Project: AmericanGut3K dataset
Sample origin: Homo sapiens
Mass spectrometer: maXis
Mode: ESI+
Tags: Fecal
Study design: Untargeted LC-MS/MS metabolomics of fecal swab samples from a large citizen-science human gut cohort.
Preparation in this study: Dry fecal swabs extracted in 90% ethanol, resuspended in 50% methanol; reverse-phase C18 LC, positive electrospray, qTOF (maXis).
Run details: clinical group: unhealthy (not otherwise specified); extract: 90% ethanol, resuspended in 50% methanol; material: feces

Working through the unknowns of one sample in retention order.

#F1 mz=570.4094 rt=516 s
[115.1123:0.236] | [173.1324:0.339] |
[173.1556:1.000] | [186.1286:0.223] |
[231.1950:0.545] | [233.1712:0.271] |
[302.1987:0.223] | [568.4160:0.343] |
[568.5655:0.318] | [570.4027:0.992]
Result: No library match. Formula: undetermined. Fragments with one fitting formula: 173.1324 C13H17+, 115.1123 C7H15O+.

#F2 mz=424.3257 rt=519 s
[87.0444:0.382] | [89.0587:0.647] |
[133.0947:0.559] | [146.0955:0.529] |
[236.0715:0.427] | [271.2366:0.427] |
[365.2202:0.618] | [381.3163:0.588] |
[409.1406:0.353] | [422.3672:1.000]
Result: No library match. Formula: undetermined. Fragments with one fitting formula: 146.0955 C10H12N+, 89.0587 C4H9O2+, 87.0444 C4H7O2+.

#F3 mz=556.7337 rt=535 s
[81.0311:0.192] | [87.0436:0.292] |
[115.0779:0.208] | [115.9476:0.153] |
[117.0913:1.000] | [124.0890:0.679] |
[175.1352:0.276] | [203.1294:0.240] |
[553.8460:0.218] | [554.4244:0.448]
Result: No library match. Formula: undetermined. Fragments with one fitting formula: 117.0913 C6H13O2+, 87.0436 C4H7O2+.

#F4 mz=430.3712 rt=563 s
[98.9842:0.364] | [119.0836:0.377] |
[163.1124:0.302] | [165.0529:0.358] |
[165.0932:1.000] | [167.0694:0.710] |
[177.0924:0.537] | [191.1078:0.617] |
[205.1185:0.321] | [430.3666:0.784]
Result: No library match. Formula: undetermined. Fragments with one fitting formula: 163.1124 C11H15O+.
